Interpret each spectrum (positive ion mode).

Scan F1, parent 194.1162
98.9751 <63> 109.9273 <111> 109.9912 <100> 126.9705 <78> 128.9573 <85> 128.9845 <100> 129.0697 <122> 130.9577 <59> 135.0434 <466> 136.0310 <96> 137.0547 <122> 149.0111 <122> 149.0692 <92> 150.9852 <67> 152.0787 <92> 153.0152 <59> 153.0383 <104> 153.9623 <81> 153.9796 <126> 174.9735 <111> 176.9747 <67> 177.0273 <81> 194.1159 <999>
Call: Ion formula probably C11H16NO2+. This scan alone may not settle the call. Retention time: 3.5 min.

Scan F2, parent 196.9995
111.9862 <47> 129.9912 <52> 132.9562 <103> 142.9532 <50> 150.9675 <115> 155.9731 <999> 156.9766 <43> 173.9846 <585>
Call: Reads as inorganic or metal-containing ion. Retention time: 3.4 min.

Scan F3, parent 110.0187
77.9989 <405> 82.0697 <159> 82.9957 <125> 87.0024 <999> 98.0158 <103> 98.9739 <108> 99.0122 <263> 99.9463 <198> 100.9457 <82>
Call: Likely magnesium adduct ion: MgC2H7O2Na+. This scan alone may not settle the call. Retention time: 3.3 min.

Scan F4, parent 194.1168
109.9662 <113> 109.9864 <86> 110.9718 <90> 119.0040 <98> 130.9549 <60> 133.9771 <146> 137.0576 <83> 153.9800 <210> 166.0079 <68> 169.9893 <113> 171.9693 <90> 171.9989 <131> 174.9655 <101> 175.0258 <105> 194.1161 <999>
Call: Ion formula probably C11H16NO2+. This scan alone may not settle the call. Retention time: 3.4 min.

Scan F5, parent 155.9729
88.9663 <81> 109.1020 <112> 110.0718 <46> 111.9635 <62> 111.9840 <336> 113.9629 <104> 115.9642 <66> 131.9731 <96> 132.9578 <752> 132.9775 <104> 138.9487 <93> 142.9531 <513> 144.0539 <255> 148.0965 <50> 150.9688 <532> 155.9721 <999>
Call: Reads as inorganic or metal-containing ion. Retention time: 3.4 min.

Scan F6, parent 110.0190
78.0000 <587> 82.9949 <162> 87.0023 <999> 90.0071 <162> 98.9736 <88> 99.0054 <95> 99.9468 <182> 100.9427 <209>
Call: Likely magnesium adduct ion: MgC2H7O2Na+. This scan alone may not settle the call. Retention time: 3.3 min.

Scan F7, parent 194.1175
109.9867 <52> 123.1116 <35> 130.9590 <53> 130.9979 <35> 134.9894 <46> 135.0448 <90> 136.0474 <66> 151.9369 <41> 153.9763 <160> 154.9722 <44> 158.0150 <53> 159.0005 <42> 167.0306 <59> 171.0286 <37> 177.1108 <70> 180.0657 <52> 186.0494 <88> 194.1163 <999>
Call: Ion formula probably C11H16NO2+. Retention time: 3.4 min.

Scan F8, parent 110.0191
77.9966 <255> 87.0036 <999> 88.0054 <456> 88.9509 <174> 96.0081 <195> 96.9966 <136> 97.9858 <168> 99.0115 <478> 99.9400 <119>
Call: Likely magnesium adduct ion: MgC2H7O2Na+. Retention time: 3.6 min.

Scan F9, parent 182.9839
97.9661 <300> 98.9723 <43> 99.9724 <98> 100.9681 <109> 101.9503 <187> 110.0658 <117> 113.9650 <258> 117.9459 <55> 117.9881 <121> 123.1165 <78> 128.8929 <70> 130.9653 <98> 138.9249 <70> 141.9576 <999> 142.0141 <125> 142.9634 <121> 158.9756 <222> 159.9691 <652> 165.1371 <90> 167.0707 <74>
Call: Reads as inorganic or metal-containing ion. Retention time: 3.4 min.

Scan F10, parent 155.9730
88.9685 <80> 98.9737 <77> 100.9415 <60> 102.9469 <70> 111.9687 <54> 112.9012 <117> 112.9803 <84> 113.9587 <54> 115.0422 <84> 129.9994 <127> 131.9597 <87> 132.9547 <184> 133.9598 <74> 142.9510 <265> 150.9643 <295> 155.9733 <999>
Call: Reads as inorganic or metal-containing ion. This scan alone may not settle the call. Retention time: 3.4 min.

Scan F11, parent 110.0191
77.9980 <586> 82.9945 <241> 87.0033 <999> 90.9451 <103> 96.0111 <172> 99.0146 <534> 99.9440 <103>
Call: Likely magnesium adduct ion: MgC2H7O2Na+. Retention time: 3.3 min.

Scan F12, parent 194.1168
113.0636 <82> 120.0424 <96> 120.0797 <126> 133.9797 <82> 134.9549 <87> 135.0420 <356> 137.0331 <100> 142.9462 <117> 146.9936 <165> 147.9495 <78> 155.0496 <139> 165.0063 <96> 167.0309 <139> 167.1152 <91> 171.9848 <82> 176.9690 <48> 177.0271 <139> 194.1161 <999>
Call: Ion formula probably C11H16NO2+. Retention time: 3.5 min.

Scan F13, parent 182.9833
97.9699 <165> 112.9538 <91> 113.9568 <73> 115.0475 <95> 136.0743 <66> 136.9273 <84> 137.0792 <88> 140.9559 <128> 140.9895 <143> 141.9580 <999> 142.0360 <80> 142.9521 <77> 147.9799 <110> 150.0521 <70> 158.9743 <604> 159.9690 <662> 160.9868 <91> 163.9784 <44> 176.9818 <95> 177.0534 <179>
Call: Reads as inorganic or metal-containing ion. Retention time: 3.3 min.

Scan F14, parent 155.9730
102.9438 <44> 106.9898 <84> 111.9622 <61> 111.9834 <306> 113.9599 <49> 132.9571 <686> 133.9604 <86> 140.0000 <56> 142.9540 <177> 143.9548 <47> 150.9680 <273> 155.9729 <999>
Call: Reads as inorganic or metal-containing ion. Retention time: 3.4 min.

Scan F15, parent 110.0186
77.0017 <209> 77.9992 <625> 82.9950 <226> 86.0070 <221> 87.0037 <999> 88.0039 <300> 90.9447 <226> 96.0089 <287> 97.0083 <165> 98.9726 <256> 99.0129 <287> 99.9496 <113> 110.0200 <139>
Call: Likely magnesium adduct ion: MgC2H7O2Na+. Retention time: 3.5 min.

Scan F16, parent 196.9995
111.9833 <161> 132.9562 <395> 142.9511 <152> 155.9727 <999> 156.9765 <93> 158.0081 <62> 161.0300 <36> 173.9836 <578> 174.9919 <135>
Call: Reads as inorganic or metal-containing ion. Retention time: 3.3 min.

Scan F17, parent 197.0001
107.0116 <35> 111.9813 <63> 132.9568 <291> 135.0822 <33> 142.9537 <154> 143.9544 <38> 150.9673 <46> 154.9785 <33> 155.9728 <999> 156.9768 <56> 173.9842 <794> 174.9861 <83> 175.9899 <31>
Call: Reads as inorganic or metal-containing ion. Retention time: 3.4 min.

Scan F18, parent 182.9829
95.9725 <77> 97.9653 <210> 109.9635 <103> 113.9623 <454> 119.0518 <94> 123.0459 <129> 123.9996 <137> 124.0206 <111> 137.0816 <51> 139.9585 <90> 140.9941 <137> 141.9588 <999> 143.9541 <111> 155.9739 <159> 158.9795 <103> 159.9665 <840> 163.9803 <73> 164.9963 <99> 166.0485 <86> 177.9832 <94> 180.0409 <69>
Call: Reads as inorganic or metal-containing ion. Retention time: 3.4 min.

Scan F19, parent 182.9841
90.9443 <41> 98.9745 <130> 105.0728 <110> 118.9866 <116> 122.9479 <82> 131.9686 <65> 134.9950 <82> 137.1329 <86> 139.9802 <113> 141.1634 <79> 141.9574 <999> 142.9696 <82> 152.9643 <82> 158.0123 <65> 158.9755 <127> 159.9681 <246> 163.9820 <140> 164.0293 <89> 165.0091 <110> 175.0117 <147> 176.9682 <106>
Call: Reads as inorganic or metal-containing ion. This scan alone may not settle the call. Retention time: 3.4 min.

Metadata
Organism or sample type: Mus musculus
Instrument: Bruker impact HD (Q-TOF)
Study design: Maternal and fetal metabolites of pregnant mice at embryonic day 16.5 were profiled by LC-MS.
Time: embryonic day 16.5
Study: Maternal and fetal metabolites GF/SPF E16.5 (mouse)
